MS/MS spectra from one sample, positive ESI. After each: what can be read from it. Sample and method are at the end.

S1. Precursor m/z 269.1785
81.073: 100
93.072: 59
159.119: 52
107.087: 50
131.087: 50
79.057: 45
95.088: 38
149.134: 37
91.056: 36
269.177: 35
Tentative composition C15H25O4+. A better scan would help confirm this. Retention 4.5 min.
Annotated peaks: 91.056: C7H7+; 93.072: C7H9+; 95.088: C7H11+; 107.087: C8H11+; 131.087: C10H11+; 149.134: C11H17+; 159.119: C12H15+; 269.177: precursor

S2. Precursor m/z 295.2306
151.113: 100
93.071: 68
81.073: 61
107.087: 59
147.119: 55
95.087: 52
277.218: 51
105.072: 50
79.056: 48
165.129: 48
The ion is C18H31O3+. A better scan would help confirm this. Retention 4.7 min.
Annotated peaks: 79.056: C6H7+; 93.071: C7H9+; 95.087: C7H11+; 105.072: C8H9+; 107.087: C8H11+; 147.119: C11H15+; 151.113: C10H15O+; 165.129: C11H17O+; 277.218: C18H29O2+

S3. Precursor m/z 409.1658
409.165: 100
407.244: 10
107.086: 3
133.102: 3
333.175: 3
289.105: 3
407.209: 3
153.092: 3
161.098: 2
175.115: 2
Tentative composition C22H26NaO6+. A better scan would help confirm this. Retention 5.4 min.
Annotated peaks: 107.086: C8H11+; 133.102: C10H13+; 153.092: C9H13O2+; 161.098: C11H13O+; 409.165: precursor
Possible structures for C22H26O6 [M+Na]+ (probability): Cc1cccc(C2OC3COC(c4cccc(C)c4)OC3C(C(O)CO)O2)c1: 0.12; other: 0.88

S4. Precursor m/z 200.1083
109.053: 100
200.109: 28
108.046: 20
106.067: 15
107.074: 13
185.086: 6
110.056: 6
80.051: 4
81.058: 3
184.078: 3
[M+H]+ of C13H13NO; a weak lead is 3-(4-methylanilino)phenol, Cc1ccc(Nc2cccc(O)c2)cc1 or something close to it. Likely class: Benzene and substituted derivatives. Retention 5.1 min.
Annotated peaks: 106.067: C7H8N+; 108.046: C6H6NO+; 200.109: precursor

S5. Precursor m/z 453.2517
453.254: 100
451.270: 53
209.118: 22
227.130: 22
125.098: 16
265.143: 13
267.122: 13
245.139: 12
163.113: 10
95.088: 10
No annotation. Retention 5.2 min.

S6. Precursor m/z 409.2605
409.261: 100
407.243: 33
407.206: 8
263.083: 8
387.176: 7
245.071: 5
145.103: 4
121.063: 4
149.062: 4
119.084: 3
Tentative composition C23H37O6+. A better scan would help confirm this. Retention 5.3 min.

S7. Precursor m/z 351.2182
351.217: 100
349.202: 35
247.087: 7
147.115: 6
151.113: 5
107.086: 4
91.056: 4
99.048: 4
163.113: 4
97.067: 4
Tentative composition C20H31O5+. A better scan would help confirm this. Retention 5.0 min.

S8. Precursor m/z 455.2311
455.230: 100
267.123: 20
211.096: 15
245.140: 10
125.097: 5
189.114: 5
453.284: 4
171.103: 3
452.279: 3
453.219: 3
Tentative composition C21H36NaO9+. Retention 4.8 min.
Annotated peaks: 125.097: C8H13O+; 171.103: C9H15O3+; 189.114: C9H17O4+; 245.140: C12H21O5+; 455.230: precursor

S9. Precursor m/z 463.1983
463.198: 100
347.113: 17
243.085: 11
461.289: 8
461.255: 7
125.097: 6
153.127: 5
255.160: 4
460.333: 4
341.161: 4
Tentative composition C22H32NaO9+. A better scan would help confirm this. Retention 5.4 min.
Annotated peaks: 125.097: C8H13O+; 347.113: C16H20NaO7+; 463.198: precursor

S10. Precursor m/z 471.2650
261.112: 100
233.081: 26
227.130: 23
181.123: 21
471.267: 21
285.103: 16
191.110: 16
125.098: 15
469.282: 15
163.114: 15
Unassigned. Retention 5.0 min.

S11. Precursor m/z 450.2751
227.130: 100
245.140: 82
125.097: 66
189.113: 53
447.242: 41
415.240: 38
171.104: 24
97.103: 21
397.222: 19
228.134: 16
Tentative composition C21H40NO9+. Retention 4.9 min.
Annotated peaks: 97.103: C7H13+; 125.097: C8H13O+; 171.104: C9H15O3+; 189.113: C9H17O4+; 227.130: C12H19O4+; 245.140: C12H21O5+; 397.222: C21H33O7+

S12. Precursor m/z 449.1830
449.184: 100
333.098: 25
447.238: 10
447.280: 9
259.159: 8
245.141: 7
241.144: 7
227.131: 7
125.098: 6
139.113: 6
Tentative composition C21H30NaO9+. A better scan would help confirm this. Retention 5.1 min.
Annotated peaks: 125.098: C8H13O+; 139.113: C9H15O+; 227.131: C12H19O4+; 245.141: C12H21O5+; 333.098: C15H18NaO7+; 449.184: precursor

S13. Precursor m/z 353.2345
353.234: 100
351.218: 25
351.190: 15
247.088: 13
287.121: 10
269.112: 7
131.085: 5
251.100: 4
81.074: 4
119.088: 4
Tentative composition C20H33O5+. A better scan would help confirm this. Retention 4.7 min.

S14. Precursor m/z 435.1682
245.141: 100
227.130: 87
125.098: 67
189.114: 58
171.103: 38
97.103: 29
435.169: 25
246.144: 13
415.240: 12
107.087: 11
Tentative composition C20H28NaO9+. A better scan would help confirm this. Retention 4.8 min.
Annotated peaks: 97.103: C7H13+; 107.087: C8H11+; 125.098: C8H13O+; 171.103: C9H15O3+; 189.114: C9H17O4+; 227.130: C12H19O4+; 245.141: C12H21O5+

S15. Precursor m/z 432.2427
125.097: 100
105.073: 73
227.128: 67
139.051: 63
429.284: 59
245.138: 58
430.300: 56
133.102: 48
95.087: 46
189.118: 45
The ion is C24H34NO6+. A better scan would help confirm this. Retention 5.4 min.
Annotated peaks: 95.087: C7H11+; 125.097: C8H13O+; 133.102: C10H13+; 227.128: C12H19O4+; 245.138: C12H21O5+

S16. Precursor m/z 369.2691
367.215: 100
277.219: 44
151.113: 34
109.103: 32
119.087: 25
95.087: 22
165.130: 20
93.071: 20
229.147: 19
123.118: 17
Ion C21H37O5+, likely [M+H]+ of C21H36O5; structure open. Retention 4.5 min.
Annotated peaks: 93.071: C7H9+; 95.087: C7H11+; 109.103: C8H13+; 119.087: C9H11+; 123.118: C9H15+; 151.113: C10H15O+; 165.130: C11H17O+; 277.219: C18H29O2+

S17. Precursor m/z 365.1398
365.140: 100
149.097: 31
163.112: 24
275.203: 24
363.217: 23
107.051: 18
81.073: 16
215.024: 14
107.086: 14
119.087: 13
Tentative composition C20H22NaO5+. Another ion of the same compound would help confirm this. Retention 5.2 min.
Annotated peaks: 107.051: C7H7O+; 107.086: C8H11+; 119.087: C9H11+; 149.097: C10H13O+; 163.112: C11H15O+; 365.140: precursor

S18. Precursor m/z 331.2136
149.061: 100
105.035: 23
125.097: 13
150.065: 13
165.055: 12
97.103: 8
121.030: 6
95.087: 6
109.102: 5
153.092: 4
Fragments with one fitting formula: 97.103 C7H13+, 95.087 C7H11+. Ranked ion formulas (unconfirmed): C18H27N4O2+ (91% of fragment height). Retention 5.3 min.

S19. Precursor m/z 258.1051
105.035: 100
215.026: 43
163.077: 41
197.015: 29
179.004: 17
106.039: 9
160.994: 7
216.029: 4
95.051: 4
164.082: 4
Probably not a sample metabolite as such: calcium adduct ion, CaC10H20NO4+. Retention 4.5 min.

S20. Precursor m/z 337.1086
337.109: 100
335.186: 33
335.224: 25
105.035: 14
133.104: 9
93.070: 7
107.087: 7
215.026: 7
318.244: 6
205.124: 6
Tentative composition C18H18NaO5+. A better scan would help confirm this. Retention 4.8 min.

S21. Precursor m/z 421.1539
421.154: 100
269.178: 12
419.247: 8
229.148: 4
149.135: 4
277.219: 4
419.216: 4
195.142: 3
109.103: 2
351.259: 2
Not annotated. Retention 4.5 min.

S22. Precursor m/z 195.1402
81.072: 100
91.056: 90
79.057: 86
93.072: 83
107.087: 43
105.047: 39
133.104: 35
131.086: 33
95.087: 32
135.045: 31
The ion is C12H19O2+. A better scan would help confirm this. Much of the strong signal is not assigned to this ion. Retention 4.7 min.

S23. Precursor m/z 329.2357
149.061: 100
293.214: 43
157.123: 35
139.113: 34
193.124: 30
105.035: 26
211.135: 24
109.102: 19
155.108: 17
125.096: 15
A weak lead: FA 18:2;O3, C18H32O5, [M+H]+. Retention 4.9 min.
Annotated peaks: 105.035: C7H5O+; 109.102: C8H13+; 125.096: C8H13O+; 139.113: C9H15O+; 149.061: C9H9O2+; 155.108: C9H15O2+; 157.123: C9H17O2+; 211.135: C12H19O3+; 293.214: C18H29O3+

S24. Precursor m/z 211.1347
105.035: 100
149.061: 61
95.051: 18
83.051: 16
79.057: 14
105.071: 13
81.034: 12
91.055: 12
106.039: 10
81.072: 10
Ion C12H19O3+, likely [M+H]+ of C12H18O3; structure open. A better scan would help confirm this. Retention 5.0 min.
Annotated peaks: 81.034: C5H5O+; 81.072: C6H9+; 91.055: C7H7+; 105.035: C7H5O+; 105.071: C8H9+; 149.061: C9H9O2+

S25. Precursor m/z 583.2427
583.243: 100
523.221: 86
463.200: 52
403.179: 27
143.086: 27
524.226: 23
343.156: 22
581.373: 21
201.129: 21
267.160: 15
Tentative composition C26H40NaO13+. A better scan would help confirm this. Retention 5.1 min.
Annotated peaks: 143.086: C11H11+; 201.129: C14H17O+; 343.156: C18H24NaO5+; 403.179: C15H31O12+; 583.243: precursor

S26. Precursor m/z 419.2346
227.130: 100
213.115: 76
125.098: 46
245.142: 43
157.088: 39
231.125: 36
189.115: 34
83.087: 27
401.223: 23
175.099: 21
Mass differences fit H2O to 401.223. Fragments with one fitting formula: 83.087 C6H11+. Ranked ion formulas (unconfirmed): C23H32FN2O4+ (100% of fragment height). Retention 4.7 min.

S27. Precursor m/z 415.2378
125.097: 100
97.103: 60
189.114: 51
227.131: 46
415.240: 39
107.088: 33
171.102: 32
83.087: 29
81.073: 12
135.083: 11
Tentative composition C21H35O8+. Retention 4.9 min.
Annotated peaks: 83.087: C6H11+; 97.103: C7H13+; 125.097: C8H13O+; 171.102: C9H15O3+; 189.114: C9H17O4+; 227.131: C12H19O4+

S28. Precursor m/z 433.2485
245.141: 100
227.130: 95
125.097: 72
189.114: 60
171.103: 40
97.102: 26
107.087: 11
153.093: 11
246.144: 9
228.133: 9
Tentative composition C21H37O9+. Retention 4.8 min.
Annotated peaks: 97.102: C7H13+; 107.087: C8H11+; 125.097: C8H13O+; 171.103: C9H15O3+; 189.114: C9H17O4+; 227.130: C12H19O4+; 245.141: C12H21O5+

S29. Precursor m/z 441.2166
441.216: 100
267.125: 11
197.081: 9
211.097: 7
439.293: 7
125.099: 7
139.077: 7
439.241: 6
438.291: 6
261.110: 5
Unassigned. Retention 4.6 min.

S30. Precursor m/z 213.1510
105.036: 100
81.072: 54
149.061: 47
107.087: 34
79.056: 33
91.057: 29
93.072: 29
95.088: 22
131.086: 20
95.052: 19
The ion is C12H21O3+. Another ion of the same compound would help confirm this. Much of the strong signal is not assigned to this ion. Retention 4.7 min.

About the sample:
Organism or sample type: Homo sapiens
MS platform: maXis
Preparation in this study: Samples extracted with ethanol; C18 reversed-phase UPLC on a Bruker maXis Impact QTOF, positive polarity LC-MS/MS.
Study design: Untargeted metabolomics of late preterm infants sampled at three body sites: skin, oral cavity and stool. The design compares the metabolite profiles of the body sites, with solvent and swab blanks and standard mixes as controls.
Clinical group: healthy late preterm infant
Material: oral cavity swab
Method: C18 RP-UPLC maXis Impact positive mode
Repository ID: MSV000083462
